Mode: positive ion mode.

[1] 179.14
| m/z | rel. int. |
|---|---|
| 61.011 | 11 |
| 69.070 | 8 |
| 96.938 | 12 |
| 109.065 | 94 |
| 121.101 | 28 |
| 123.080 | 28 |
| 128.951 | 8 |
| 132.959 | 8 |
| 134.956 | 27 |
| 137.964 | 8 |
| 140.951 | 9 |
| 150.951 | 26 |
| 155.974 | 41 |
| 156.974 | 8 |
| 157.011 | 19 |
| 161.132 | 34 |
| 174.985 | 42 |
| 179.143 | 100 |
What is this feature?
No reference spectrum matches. No formula scored well. Fragments with one fitting formula: 69.070 C5H9+. Retention time: 4.2 min.

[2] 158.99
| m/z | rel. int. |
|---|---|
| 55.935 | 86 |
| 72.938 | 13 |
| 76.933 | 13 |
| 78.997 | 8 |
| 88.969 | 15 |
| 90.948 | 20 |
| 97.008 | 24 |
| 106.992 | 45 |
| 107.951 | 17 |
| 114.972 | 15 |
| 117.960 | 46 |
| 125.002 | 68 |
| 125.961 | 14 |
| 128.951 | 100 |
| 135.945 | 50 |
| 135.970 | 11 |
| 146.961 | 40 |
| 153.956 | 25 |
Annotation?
Likely inorganic or metal-containing ion. Confidence 0.80. Retention time: 4.2 min.

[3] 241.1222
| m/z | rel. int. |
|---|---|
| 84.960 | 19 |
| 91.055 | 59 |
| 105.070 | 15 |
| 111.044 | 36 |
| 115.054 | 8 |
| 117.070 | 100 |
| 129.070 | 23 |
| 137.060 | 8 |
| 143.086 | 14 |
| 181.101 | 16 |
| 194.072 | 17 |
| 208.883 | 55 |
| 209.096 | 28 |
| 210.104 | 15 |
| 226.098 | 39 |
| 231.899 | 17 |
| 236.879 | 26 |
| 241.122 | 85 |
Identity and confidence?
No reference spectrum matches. No formula scored well. Fragments with one fitting formula: 143.086 C11H11+, 129.070 C10H9+, 117.070 C9H9+, 115.054 C9H7+, 111.044 C6H7O2+, 105.070 C8H9+, 91.055 C7H7+. Retention time: 4.2 min.

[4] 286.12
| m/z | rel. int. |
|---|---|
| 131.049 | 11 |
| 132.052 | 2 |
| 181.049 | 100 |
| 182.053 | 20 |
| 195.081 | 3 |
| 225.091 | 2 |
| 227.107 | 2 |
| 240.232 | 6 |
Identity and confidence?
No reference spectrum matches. No formula scored well. Retention time: 4.3 min.

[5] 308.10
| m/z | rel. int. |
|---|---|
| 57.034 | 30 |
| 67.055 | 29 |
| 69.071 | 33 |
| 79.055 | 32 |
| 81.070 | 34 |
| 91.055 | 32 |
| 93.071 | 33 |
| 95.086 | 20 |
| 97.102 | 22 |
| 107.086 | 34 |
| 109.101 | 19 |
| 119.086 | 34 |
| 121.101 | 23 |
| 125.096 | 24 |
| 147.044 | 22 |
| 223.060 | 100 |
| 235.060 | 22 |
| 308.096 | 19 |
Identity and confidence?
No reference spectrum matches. No formula scored well. Fragments with one fitting formula: 125.096 C8H13O+, 119.086 C9H11+, 107.086 C8H11+, 91.055 C7H7+, 81.070 C6H9+, 79.055 C6H7+, 67.055 C5H7+, 57.034 C3H5O+. Retention time: 4.3 min.

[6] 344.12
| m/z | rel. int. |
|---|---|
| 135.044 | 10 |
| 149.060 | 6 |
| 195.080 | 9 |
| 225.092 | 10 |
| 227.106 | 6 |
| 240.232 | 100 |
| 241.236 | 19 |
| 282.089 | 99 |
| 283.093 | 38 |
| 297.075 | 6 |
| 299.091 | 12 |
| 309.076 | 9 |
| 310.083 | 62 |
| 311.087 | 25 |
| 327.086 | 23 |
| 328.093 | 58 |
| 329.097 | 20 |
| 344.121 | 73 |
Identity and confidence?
The ion is C19H19O6+. What was isolated is the M+1 isotope of that ion. Retention time: 4.4 min.

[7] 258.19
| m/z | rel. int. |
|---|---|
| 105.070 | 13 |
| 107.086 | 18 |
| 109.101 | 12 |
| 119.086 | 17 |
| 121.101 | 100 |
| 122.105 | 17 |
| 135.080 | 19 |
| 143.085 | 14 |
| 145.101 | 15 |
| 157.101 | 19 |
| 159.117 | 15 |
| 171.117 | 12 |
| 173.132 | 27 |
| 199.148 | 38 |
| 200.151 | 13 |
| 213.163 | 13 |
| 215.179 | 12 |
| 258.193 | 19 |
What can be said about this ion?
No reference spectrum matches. No formula scored well. Fragments with one fitting formula: 109.101 C8H13+. Retention time: 4.4 min.

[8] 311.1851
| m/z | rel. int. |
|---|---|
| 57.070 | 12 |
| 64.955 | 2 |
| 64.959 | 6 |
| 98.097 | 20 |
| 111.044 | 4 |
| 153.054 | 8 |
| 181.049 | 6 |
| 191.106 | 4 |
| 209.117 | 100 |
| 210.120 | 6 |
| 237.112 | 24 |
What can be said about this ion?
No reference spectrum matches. No formula scored well. Fragments with one fitting formula: 98.097 C6H12N+, 57.070 C4H9+. Retention time: 4.5 min.

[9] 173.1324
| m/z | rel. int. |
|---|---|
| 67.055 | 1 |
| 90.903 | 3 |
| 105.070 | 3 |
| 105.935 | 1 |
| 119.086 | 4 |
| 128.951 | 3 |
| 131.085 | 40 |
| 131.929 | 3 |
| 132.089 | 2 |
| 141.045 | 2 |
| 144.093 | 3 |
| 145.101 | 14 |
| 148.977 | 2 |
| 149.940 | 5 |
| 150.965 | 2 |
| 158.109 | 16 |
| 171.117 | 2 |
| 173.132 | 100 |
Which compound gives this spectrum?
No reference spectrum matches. No formula scored well. Fragments with one fitting formula: 171.117 C13H15+, 145.101 C11H13+, 131.085 C10H11+, 119.086 C9H11+, 105.070 C8H9+. Retention time: 4.5 min.

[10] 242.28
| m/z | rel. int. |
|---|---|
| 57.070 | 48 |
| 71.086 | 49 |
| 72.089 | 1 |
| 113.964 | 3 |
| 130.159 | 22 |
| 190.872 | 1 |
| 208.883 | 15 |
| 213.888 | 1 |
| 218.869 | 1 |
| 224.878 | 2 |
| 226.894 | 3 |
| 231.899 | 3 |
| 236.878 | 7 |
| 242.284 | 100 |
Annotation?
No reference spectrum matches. No formula scored well. Retention time: 4.5 min.

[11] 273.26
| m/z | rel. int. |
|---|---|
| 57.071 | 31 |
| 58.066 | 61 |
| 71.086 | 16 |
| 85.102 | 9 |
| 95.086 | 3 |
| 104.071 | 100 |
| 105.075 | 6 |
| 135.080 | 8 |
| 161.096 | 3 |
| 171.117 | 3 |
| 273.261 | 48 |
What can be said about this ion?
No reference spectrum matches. No formula scored well. Fragments with one fitting formula: 85.102 C6H13+, 71.086 C5H11+, 58.066 C3H8N+. Retention time: 4.6 min.

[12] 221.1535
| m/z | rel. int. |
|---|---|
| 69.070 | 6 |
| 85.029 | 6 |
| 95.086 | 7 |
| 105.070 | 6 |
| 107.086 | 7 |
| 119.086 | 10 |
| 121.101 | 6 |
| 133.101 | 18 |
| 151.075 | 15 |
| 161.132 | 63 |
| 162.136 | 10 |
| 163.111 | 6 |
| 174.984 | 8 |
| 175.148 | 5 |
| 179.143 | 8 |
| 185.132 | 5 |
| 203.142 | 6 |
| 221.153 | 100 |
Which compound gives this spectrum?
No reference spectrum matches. No formula scored well. Fragments with one fitting formula: 161.132 C12H17+, 133.101 C10H13+, 119.086 C9H11+, 107.086 C8H11+, 105.070 C8H9+, 95.086 C7H11+, 85.029 C4H5O2+, 69.070 C5H9+. Retention time: 4.7 min.

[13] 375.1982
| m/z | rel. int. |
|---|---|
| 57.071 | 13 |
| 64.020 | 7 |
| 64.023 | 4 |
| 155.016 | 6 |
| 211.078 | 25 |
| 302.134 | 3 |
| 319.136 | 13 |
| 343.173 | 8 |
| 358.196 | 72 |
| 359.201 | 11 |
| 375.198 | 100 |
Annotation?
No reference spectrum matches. No formula scored well. Retention time: 4.8 min.

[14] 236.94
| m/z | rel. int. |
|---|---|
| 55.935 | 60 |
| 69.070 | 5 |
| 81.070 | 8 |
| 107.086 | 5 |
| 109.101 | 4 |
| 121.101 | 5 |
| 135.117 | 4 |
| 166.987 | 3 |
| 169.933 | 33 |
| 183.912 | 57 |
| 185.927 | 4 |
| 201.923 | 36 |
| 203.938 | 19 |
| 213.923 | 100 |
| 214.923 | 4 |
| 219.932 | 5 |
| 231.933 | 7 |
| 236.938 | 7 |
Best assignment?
Likely inorganic or metal-containing ion. Confidence 0.80. Retention time: 4.8 min.

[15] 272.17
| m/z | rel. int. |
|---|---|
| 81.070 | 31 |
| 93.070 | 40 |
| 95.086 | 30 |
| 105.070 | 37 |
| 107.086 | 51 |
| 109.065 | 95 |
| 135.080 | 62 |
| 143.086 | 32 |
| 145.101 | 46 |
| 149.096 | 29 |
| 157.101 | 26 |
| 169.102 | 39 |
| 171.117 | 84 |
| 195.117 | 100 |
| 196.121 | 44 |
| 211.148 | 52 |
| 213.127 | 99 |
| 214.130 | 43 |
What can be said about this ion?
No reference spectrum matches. No formula scored well. Fragments with one fitting formula: 95.086 C7H11+, 93.070 C7H9+, 81.070 C6H9+. Retention time: 4.8 min.

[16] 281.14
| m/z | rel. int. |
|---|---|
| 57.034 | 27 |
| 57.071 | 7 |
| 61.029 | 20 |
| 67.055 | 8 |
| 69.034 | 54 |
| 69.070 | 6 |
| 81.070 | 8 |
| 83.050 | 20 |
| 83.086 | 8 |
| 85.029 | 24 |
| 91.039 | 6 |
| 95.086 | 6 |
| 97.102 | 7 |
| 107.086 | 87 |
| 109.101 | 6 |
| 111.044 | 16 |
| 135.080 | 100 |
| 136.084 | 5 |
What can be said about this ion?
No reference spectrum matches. No formula scored well. Fragments with one fitting formula: 135.080 C9H11O+, 111.044 C6H7O2+, 107.086 C8H11+, 85.029 C4H5O2+, 83.050 C5H7O+, 81.070 C6H9+, 67.055 C5H7+, 61.029 C2H5O2+. Retention time: 4.9 min.

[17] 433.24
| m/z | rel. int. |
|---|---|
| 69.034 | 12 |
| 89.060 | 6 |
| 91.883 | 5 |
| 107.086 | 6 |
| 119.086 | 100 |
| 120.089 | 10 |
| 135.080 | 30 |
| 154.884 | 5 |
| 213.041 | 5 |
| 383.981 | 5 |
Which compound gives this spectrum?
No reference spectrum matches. No formula scored well. Fragments with one fitting formula: 135.080 C9H11O+, 119.086 C9H11+, 107.086 C8H11+, 89.060 C4H9O2+, 69.034 C4H5O+. Retention time: 4.9 min.

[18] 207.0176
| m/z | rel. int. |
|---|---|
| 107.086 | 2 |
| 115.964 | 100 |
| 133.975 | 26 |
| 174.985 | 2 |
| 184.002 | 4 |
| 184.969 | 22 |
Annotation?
Likely inorganic or metal-containing ion. A better scan would help confirm this. Confidence 0.78. Retention time: 4.9 min.

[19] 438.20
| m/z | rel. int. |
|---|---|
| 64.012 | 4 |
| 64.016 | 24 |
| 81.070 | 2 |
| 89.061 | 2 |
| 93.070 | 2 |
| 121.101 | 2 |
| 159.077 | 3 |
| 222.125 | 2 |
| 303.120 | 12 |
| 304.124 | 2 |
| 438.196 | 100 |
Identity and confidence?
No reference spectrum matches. No formula scored well. Fragments with one fitting formula: 159.077 C6H11N2O3+, 93.070 C7H9+, 81.070 C6H9+. Retention time: 4.9 min.

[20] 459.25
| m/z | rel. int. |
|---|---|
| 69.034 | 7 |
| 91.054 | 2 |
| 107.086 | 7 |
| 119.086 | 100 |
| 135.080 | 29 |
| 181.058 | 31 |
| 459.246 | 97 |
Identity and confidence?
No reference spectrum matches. No formula scored well. Fragments with one fitting formula: 135.080 C9H11O+, 119.086 C9H11+, 107.086 C8H11+, 69.034 C4H5O+. Retention time: 4.9 min.

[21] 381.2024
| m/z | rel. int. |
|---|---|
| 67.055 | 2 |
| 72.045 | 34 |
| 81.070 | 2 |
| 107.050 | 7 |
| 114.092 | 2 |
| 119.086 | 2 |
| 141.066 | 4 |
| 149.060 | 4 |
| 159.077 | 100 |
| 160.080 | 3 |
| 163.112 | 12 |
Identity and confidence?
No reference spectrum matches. No formula scored well. Fragments with one fitting formula: 163.112 C11H15O+, 159.077 C6H11N2O3+, 107.050 C7H7O+. Retention time: 4.9 min.

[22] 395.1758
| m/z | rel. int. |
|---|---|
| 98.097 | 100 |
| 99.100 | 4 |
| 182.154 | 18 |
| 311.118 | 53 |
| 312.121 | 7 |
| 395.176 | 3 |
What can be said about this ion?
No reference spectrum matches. No formula scored well. Fragments with one fitting formula: 98.097 C6H12N+. Retention time: 5.0 min.

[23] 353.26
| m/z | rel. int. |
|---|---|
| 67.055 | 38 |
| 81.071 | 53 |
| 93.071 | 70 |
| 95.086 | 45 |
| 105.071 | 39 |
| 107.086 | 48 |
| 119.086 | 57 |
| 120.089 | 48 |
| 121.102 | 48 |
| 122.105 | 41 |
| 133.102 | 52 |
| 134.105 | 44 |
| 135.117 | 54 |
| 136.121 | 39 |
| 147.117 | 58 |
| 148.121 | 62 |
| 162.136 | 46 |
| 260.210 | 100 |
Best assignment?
Ion formula probably C21H35O4+. What was isolated is the M+2 isotope of that ion. Confidence 0.56. Retention time: 5.0 min.

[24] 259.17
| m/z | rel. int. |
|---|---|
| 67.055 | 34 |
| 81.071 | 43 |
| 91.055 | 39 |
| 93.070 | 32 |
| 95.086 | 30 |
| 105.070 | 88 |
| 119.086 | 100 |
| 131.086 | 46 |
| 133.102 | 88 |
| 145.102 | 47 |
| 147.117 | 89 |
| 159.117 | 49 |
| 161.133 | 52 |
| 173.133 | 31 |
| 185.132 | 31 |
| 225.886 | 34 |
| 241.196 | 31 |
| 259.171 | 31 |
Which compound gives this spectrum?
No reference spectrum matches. No formula scored well. Fragments with one fitting formula: 161.133 C12H17+, 159.117 C12H15+, 147.117 C11H15+, 145.102 C11H13+, 133.102 C10H13+, 131.086 C10H11+, 119.086 C9H11+, 105.070 C8H9+. Retention time: 5.0 min.

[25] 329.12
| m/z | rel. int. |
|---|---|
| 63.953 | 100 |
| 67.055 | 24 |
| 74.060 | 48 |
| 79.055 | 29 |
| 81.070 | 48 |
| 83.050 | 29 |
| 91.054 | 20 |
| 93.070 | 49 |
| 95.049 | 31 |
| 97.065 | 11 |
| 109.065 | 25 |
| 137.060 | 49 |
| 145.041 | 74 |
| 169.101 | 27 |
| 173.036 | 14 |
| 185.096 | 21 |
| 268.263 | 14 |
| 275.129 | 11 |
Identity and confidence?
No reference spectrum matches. No formula scored well. Fragments with one fitting formula: 169.101 C13H13+, 109.065 C7H9O+, 95.049 C6H7O+, 93.070 C7H9+, 83.050 C5H7O+, 81.070 C6H9+, 79.055 C6H7+, 74.060 C3H8NO+. Retention time: 5.2 min.

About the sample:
Sample origin: Euphorbiaceae
Instrument: Q-Exactive Plus
Preparation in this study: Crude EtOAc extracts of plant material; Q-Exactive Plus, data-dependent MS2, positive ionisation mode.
Extract: ethyl acetate
Material: plant crude extract
Setting: New Caledonia
Method: Q-Exactive Plus, ddMS2, positive mode
Project: New Caledonian Euphorbiaceae part1
Repository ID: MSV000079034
